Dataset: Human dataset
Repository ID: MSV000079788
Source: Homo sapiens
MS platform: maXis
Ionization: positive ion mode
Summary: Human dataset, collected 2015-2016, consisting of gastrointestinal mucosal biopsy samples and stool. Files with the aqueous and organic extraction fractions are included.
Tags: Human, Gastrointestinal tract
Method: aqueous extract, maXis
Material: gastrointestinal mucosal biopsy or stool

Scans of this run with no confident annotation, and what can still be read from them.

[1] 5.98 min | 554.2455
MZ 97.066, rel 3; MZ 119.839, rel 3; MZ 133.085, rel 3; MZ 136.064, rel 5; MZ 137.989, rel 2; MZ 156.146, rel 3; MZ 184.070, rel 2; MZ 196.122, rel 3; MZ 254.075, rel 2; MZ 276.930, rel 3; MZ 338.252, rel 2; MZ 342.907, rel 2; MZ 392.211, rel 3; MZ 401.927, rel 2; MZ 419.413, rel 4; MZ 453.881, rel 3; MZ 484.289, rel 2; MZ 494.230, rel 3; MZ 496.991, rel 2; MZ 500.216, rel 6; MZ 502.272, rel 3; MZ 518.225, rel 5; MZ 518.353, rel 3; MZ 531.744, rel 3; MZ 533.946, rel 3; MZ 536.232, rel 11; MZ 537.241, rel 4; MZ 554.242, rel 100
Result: Precursor loses 2 H2O to 518.225, 3 H2O to 500.216.

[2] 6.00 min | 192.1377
MZ 56.974, rel 6; MZ 91.054, rel 51, annotation C7H7+ from *c1cccc(C)c1; MZ 92.057, rel 11; MZ 97.987, rel 4; MZ 98.949, rel 5; MZ 107.048, rel 5; MZ 107.087, rel 5; MZ 118.064, rel 22, annotation C8H8N+; MZ 118.152, rel 8; MZ 118.926, rel 6; MZ 118.987, rel 4; MZ 119.049, rel 100, annotation C8H7O+ from *C(=O)c1cccc(C)c1; MZ 120.050, rel 10; MZ 120.855, rel 4; MZ 122.971, rel 7; MZ 126.972, rel 4; MZ 135.043, rel 8; MZ 139.992, rel 5; MZ 144.956, rel 4; MZ 162.894, rel 5; MZ 164.104, rel 5; MZ 167.977, rel 6; MZ 171.970, rel 4; MZ 192.136, rel 12, annotation precursor
Result: Likely DEET, CCN(CC)C(=O)c1cccc(C)c1 (C12H17NO, [M+H]+). Likely class: Benzene and substituted derivatives. This scan alone may not settle the call.
Ranked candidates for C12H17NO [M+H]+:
- DEET, CCN(CC)C(=O)c1cccc(C)c1, p=79%
- N,N-diethyl-2-methylbenzamide, CCN(CC)C(=O)c1ccccc1C, p=3%
- none of these, p=18%

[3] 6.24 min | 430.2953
MZ 135.117, rel 31, annotation C10H15+; MZ 143.086, rel 21, annotation C11H11+; MZ 145.101, rel 21, annotation C11H13+; MZ 147.117, rel 25, annotation C11H15+; MZ 157.100, rel 31, annotation C12H13+; MZ 158.079, rel 46; MZ 159.115, rel 46; MZ 183.117, rel 28, annotation C14H15+; MZ 185.134, rel 35; MZ 199.148, rel 37, annotation C15H19+; MZ 201.163, rel 20, annotation C15H21+; MZ 209.132, rel 76, annotation C16H17+; MZ 211.146, rel 23; MZ 213.165, rel 58; MZ 215.181, rel 28; MZ 225.161, rel 24; MZ 227.142, rel 57, annotation C16H19O+; MZ 227.176, rel 20; MZ 241.160, rel 31; MZ 241.196, rel 24, annotation C18H25+; MZ 249.165, rel 28; MZ 277.197, rel 29; MZ 295.208, rel 21; MZ 319.240, rel 48, annotation C24H31+; MZ 337.252, rel 91, annotation C24H33O+; MZ 338.251, rel 31; MZ 412.283, rel 100, annotation C26H38NO3+; MZ 413.287, rel 22
Result: Likely glycocholic acid, CC(CCC(=O)NCC(=O)O)C1CCC2C3C(O)CC4CC(O)CCC4(C)C3CC(O)C12C (C26H43NO6, [M+H-2H2O]+). Likely class: Steroids and steroid derivatives.
Ranked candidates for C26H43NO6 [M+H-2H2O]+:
- glycocholic acid, CC(CCC(=O)NCC(=O)O)C1CCC2C3C(O)CC4CC(O)CCC4(C)C3CC(O)C12C, p=82%
- CC(CCC(=O)NCC(=O)O)C1CCC2C3(O)CCC4CC(O)CCC4(C)C3CC(O)C12C, p=6%
- none of these, p=12%

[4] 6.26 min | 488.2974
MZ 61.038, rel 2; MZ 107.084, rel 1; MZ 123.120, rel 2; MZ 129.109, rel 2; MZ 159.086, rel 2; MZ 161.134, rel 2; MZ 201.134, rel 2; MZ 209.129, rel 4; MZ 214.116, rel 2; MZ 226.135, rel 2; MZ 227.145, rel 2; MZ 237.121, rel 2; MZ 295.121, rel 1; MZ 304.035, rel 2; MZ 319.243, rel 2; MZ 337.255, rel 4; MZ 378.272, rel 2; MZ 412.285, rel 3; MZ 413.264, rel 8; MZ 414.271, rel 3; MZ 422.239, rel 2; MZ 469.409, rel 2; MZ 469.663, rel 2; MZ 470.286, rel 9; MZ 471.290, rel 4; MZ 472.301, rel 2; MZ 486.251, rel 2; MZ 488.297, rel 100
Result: Tentative composition C26H43NNaO6+. This scan alone may not settle the call.

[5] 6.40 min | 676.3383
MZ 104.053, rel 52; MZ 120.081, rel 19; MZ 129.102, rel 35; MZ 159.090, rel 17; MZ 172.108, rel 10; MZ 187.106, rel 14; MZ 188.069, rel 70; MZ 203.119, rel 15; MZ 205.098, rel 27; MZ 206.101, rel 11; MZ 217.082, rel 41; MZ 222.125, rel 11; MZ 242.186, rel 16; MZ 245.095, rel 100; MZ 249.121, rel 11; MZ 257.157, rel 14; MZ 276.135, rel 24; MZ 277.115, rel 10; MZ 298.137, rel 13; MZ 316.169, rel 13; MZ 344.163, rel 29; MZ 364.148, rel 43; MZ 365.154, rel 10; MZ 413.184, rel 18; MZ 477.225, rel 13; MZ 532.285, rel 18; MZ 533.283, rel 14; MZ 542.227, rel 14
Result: Low-mass fragments fit 120.081 C8H10N+.

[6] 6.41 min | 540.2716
MZ 105.070, rel 4; MZ 130.051, rel 4; MZ 136.081, rel 4; MZ 142.029, rel 4; MZ 144.008, rel 6; MZ 162.021, rel 14; MZ 179.048, rel 26; MZ 180.047, rel 4; MZ 213.105, rel 5, annotation C10H17N2OS+; MZ 216.057, rel 4; MZ 217.161, rel 10; MZ 232.256, rel 4; MZ 233.058, rel 7; MZ 233.189, rel 100, annotation C16H25O+; MZ 234.062, rel 4; MZ 234.195, rel 17; MZ 245.059, rel 5; MZ 246.057, rel 5, annotation C13H12NO2S+; MZ 249.869, rel 4; MZ 265.143, rel 4; MZ 299.127, rel 4; MZ 308.090, rel 21, annotation C10H18N3O6S+; MZ 320.110, rel 4; MZ 342.892, rel 4; MZ 380.235, rel 4; MZ 497.319, rel 4; MZ 497.758, rel 4; MZ 507.092, rel 4
Result: Tentative composition C26H42N3O7S+. Likely class: Carboxylic acids and derivatives. This scan alone may not settle the call.

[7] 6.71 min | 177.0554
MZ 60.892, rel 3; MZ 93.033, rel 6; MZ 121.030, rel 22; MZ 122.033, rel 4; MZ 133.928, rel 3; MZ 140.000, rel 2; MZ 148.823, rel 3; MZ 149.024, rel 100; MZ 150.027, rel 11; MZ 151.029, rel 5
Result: The ion is C10H9O3+. This scan alone may not settle the call.

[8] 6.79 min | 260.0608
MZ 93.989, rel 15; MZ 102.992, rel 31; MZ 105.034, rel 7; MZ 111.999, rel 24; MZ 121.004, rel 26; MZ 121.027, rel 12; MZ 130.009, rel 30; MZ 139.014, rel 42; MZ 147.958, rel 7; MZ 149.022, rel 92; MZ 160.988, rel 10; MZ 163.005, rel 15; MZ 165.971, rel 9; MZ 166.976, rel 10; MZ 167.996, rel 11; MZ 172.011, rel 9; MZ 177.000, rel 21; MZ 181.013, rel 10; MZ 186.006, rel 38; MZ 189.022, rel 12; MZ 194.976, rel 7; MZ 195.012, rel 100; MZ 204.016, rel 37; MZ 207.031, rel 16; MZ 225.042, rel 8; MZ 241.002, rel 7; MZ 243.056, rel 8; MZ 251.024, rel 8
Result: Likely calcium adduct ion: CaC7H16N4O2S+.
